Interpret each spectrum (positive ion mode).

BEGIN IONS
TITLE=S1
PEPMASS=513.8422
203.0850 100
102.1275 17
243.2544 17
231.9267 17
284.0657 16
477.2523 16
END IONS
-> Reads as inorganic or metal-containing ion. This scan alone may not settle the call. Observed at 226 s. Collision energy 21.

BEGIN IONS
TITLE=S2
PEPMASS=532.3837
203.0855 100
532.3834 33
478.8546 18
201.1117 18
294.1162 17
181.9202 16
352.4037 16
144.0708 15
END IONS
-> [M+NH4]+ of C28H50O8; best candidate, uncertain: CC(C)(C)CC(C)(C)c1ccc(OCCOCCOCCOCCOCCOCCOCCO)cc1. This scan alone may not settle the call. Observed at 227 s. Collision energy 21.
Structure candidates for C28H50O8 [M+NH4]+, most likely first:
  CC(C)(C)CC(C)(C)c1ccc(OCCOCCOCCOCCOCCOCCOCCO)cc1, p=62%
  CCCCCC(C)(C)c1ccc(OCCOCCOCCOCCOCCOCCOCCO)cc1, p=4%
  something else, p=34%
Assigned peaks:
  m/z 532.3834 C28H54NO8+ precursor
  m/z 203.0855 C16H11+
  m/z 201.1117 C10H17O4+

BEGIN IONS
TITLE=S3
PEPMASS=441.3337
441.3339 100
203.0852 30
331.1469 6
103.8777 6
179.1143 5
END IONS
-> Tentative composition C27H46NaO3+. Observed at 227 s. Collision energy 21.

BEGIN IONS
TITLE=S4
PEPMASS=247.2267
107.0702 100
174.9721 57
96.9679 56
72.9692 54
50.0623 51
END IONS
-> The ion is C14H31O3+. This scan alone may not settle the call. Some main peaks are unassigned, so the spectrum may be mixed. Observed at 227 s. Collision energy 21.

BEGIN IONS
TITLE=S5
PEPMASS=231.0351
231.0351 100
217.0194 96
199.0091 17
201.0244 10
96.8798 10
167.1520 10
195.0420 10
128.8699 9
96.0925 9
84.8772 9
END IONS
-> Reads as metal adduct ion. Observed at 226 s. Collision energy 21.

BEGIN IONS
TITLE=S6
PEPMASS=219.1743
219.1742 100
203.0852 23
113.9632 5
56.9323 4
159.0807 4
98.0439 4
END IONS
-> Tentative composition C15H23O+. Observed at 226 s. Collision energy 21.

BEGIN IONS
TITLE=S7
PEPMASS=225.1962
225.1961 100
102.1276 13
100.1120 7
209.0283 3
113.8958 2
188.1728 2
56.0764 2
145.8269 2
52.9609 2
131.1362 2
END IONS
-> The ion is C13H25N2O+. This scan alone may not settle the call. The spectrum may be mixed. Observed at 226 s. Collision energy 21.
Structure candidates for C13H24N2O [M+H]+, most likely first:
  Dicyclohexylurea, O=C(NC1CCCCC1)NC1CCCCC1, p=29%
  something else, p=71%
Assigned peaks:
  m/z 225.1961 C13H25N2O+ precursor
  m/z 102.1276 C6H16N+
  m/z 100.1120 C6H14N+

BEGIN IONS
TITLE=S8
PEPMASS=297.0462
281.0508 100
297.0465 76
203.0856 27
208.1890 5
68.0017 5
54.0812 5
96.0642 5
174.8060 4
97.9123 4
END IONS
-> Reads as siloxane background ion. The spectrum may be mixed. Observed at 227 s. Collision energy 21.

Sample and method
Source: Homo sapiens; human cytomegalovirus
Acquired on: Thermo Orbitrap Exploris 240
Dose: 100 ug/mL
Material: cultured primary fibroblast cells
Strain: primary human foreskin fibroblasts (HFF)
Time: 72 hours post infection
Treatment: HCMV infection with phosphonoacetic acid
Method: positive mode, reversed phase C18
Project: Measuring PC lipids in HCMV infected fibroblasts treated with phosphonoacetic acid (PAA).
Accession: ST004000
